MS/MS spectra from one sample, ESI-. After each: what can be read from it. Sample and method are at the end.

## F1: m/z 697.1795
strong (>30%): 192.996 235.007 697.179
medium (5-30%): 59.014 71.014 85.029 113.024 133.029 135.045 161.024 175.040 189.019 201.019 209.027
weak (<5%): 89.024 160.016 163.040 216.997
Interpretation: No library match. Formula: undetermined. By mass alone: 113.024 C5H5O3-, 89.024 C3H5O3-, 85.029 C4H5O2-, 71.014 C3H3O2-, 59.014 C2H3O2-. CE 27.5.

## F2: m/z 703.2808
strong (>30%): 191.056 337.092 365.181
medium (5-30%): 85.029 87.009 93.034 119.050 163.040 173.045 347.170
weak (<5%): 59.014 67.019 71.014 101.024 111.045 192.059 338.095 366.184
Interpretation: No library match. Formula: undetermined. By mass alone: 119.050 C8H7O-, 93.034 C6H5O-, 87.009 C3H3O3-, 85.029 C4H5O2-. CE 27.5.

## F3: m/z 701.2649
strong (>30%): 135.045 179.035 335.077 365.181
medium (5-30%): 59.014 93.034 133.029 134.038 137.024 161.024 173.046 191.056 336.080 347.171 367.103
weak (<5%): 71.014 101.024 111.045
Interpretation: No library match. Tentative formulas, best first: C34H39F2N4O10-, score 0.81. If right, neutral C34H40F2N4O10, [M-H]-. If C34H39F2N4O10-: assigned ions: 367.103 C19H13F2N4O2-, 365.181 C18H23F2N4O2-, 179.035 C9H7O4-, 173.046 C7H9O5-, 161.024 C9H5O3-, 137.024 C7H5O3-, 135.045 C8H7O2-, 134.038 C3H5FN3O2-, 133.029 C8H5O2-, 111.045 C6H7O2-, 101.024 C4H5O3-, 93.034 C6H5O-, 71.014 C3H3O2-, 59.014 C2H3O2-. CE 27.5.

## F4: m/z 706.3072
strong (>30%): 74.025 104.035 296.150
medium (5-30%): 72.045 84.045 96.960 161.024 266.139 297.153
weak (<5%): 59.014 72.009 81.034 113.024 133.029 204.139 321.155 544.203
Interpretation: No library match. Formula: undetermined. By mass alone: 104.035 C3H6NO3-, 84.045 C4H6NO-, 74.025 C2H4NO2-, 72.045 C3H6NO-. CE 27.5.

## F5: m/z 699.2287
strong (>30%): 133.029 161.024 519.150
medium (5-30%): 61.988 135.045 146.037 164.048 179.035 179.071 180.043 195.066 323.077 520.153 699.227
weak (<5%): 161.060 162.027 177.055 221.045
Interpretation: The ion is C35H39O15-. Likely class: Lignan glycosides. (p = 1.00). CE 27.5.
Peaks:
- 133.029 = C8H5O2-
- 135.045 = C8H7O2-
- 146.037 = C9H6O2-•
- 161.024 = C9H5O3-
- 177.055 = C10H9O3-
- 179.035 = C9H7O4-
- 179.071 = C10H11O3-
- 195.066 = C10H11O4-
- 221.045 = C11H9O5-
- 699.227 = C35H39O15- precursor

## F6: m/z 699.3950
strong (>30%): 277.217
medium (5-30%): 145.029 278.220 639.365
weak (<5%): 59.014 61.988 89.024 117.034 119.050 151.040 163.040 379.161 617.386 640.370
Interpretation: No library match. Formula: undetermined. CE 27.5.

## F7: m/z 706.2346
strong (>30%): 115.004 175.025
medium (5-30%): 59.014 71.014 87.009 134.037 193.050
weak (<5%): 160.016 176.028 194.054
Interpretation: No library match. Formula: undetermined. By mass alone: 115.004 C4H3O4-, 87.009 C3H3O3-, 71.014 C3H3O2-, 59.014 C2H3O2-. CE 27.5.

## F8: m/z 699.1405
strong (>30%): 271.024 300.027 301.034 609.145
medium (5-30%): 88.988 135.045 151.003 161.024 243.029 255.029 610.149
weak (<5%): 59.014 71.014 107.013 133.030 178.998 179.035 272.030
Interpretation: C29H31O20-; most likely C28H30O18 as [M+HCOO]-. No structure assigned. CE 27.5.

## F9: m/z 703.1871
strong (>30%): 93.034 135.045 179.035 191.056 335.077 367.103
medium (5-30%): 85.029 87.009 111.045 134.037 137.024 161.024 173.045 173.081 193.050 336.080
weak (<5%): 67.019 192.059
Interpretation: Ion formula probably C33H35O17-. (p = 0.85). CE 27.5.
Peaks:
- 67.019 = C4H3O-
- 85.029 = C4H5O2-
- 87.009 = C3H3O3-
- 93.034 = C6H5O-
- 111.045 = C6H7O2-
- 134.037 = C8H6O2-•
- 135.045 = C8H7O2-
- 137.024 = C7H5O3-
- 161.024 = C9H5O3-
- 173.045 = C7H9O5-
- 173.081 = C8H13O4-
- 179.035 = C9H7O4-
- 191.056 = C7H11O6-
- 335.077 = C16H15O8-

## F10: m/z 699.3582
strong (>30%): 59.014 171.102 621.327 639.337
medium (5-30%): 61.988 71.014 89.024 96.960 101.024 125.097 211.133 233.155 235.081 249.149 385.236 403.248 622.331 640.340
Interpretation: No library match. Formula: undetermined. Mass differences fit C2H4O2 to 639.337. By mass alone: 101.024 C4H5O3-, 89.024 C3H5O3-, 71.014 C3H3O2-, 59.014 C2H3O2-. CE 27.5.

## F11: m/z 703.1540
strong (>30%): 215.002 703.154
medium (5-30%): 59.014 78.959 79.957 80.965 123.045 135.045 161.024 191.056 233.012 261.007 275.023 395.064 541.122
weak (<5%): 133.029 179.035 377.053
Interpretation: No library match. Formula: undetermined. By mass alone: 123.045 C7H7O2-, 59.014 C2H3O2-. CE 27.5.

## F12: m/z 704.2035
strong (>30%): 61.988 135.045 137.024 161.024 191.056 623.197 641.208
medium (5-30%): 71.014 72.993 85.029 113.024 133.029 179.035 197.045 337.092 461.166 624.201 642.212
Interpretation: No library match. Formula: undetermined. By mass alone: 113.024 C5H5O3-, 85.029 C4H5O2-, 72.993 C2HO3-, 71.014 C3H3O2-. CE 27.5.

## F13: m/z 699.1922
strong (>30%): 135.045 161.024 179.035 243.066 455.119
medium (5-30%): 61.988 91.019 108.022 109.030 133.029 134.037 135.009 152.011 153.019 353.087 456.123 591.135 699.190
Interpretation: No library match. Formula: undetermined. By mass alone: 109.030 C6H5O2-. CE 27.5.

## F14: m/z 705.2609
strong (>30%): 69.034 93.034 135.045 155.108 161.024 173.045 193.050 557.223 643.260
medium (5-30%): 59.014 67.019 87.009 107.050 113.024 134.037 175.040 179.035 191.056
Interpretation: Ion formula probably C31H45O18-. (p = 0.59). CE 27.5.
Peaks:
- 59.014 = C2H3O2-
- 67.019 = C4H3O-
- 69.034 = C4H5O-
- 87.009 = C3H3O3-
- 93.034 = C6H5O-
- 107.050 = C7H7O-
- 113.024 = C5H5O3-
- 134.037 = C8H6O2-•
- 135.045 = C8H7O2-
- 155.108 = C9H15O2-
- 161.024 = C9H5O3-
- 173.045 = C7H9O5-
- 175.040 = C10H7O3-
- 179.035 = C9H7O4-
- 191.056 = C7H11O6-
- 193.050 = C10H9O4-

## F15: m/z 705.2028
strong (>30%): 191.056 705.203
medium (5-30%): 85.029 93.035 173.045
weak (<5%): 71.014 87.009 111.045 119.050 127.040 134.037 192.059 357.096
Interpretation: C33H37O17-; most likely C33H38O17 as [M-H]-. No structure assigned. (p = 0.71). CE 27.5.
Peaks:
- 85.029 = C4H5O2-
- 93.035 = C6H5O-
- 173.045 = C7H9O5-
- 191.056 = C7H11O6-
- 705.203 = C33H37O17- precursor

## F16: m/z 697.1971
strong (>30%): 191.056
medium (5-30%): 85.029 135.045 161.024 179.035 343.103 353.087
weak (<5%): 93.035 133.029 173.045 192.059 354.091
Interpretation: Ion formula probably C31H37O18-. (p = 0.81). CE 27.5.
Peaks:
- 85.029 = C4H5O2-
- 135.045 = C8H7O2-
- 161.024 = C9H5O3-
- 179.035 = C9H7O4-
- 191.056 = C7H11O6-

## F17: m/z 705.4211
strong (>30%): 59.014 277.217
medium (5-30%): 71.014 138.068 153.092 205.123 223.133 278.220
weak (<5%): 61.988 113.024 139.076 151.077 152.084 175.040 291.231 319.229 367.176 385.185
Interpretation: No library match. Formula: undetermined. By mass alone: 71.014 C3H3O2-, 59.014 C2H3O2-. CE 27.5.

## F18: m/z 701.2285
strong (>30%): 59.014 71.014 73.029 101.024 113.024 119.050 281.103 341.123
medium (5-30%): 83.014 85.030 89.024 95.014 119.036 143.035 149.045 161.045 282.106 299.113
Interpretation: Ion formula probably C31H41O18-. (p = 0.57). CE 27.5.
Peaks:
- 59.014 = C2H3O2-
- 71.014 = C3H3O2-
- 73.029 = C3H5O2-
- 83.014 = C4H3O2-
- 85.030 = C4H5O2-
- 89.024 = C3H5O3-
- 95.014 = C5H3O2-
- 101.024 = C4H5O3-
- 113.024 = C5H5O3-
- 119.036 = C4H7O4-
- 119.050 = C8H7O-
- 143.035 = C6H7O4-
- 149.045 = C5H9O5-
- 161.045 = C6H9O5-

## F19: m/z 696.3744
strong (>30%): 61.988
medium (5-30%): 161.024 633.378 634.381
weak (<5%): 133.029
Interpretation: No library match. Tentative formulas, best first: C32H59NO13P-, score 0.64. CE 27.5.

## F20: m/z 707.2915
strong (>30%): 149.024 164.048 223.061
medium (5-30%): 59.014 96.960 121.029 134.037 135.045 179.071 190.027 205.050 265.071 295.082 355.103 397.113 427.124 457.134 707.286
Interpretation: Ion formula probably C35H47O15-. Likely class: Prenol lipids. (p = 0.89). CE 27.5.
Peaks:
- 59.014 = C2H3O2-
- 121.029 = C7H5O2-
- 135.045 = C8H7O2-
- 149.024 = C8H5O3-
- 164.048 = C9H8O3-•
- 179.071 = C10H11O3-
- 190.027 = C10H6O4-•
- 205.050 = C11H9O4-
- 223.061 = C11H11O5-
- 707.286 = C35H47O15- precursor

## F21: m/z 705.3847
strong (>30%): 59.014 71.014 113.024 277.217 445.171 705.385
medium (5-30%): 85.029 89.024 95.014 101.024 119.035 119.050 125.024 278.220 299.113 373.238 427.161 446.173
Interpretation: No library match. Formula: undetermined. By mass alone: 119.050 C8H7O-, 119.035 C4H7O4-, 113.024 C5H5O3-, 101.024 C4H5O3-, 95.014 C5H3O2-, 89.024 C3H5O3-, 85.029 C4H5O2-, 71.014 C3H3O2-, 59.014 C2H3O2-. CE 27.5.

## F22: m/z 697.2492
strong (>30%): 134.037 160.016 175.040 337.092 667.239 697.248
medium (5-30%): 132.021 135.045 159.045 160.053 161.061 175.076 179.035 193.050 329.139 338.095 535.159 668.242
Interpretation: C36H41O14-; most likely C36H42O14 as [M-H]-. No structure assigned. Likely class: Lignan glycosides. (p = 0.98). CE 27.5.
Peaks:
- 134.037 = C8H6O2-•
- 135.045 = C8H7O2-
- 159.045 = C10H7O2-
- 160.053 = C10H8O2-•
- 161.061 = C10H9O2-
- 175.040 = C10H7O3-
- 179.035 = C9H7O4-
- 193.050 = C10H9O4-
- 697.248 = C36H41O14- precursor

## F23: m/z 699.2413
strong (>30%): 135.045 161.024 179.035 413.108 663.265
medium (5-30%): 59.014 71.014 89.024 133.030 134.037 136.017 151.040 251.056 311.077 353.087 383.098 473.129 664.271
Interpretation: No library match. Formula: undetermined. Mass differences fit HCl to 663.265. By mass alone: 89.024 C3H5O3-, 71.014 C3H3O2-, 59.014 C2H3O2-. CE 27.5.

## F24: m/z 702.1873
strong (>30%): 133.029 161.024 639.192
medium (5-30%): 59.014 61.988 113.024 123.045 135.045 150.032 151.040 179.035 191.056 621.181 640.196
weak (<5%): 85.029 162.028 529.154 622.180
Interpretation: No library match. Formula: undetermined. By mass alone: 123.045 C7H7O2-, 113.024 C5H5O3-, 59.014 C2H3O2-. CE 27.5.

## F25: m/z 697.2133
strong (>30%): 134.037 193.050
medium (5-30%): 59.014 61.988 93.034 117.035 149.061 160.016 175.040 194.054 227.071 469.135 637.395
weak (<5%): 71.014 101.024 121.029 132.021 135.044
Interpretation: Ion formula probably C35H37O15-. (p = 0.81). CE 27.5.
Peaks:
- 59.014 = C2H3O2-
- 93.034 = C6H5O-
- 117.035 = C8H5O-
- 121.029 = C7H5O2-
- 134.037 = C8H6O2-•
- 149.061 = C9H9O2-
- 175.040 = C10H7O3-
- 193.050 = C10H9O4-

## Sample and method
Source given for the study: Osmanthus fragrans
Mass spectrometer: Q Exactive
Dataset: Reference metabolome of Osmanthus fragrans, several tissues, redundant spectra removed
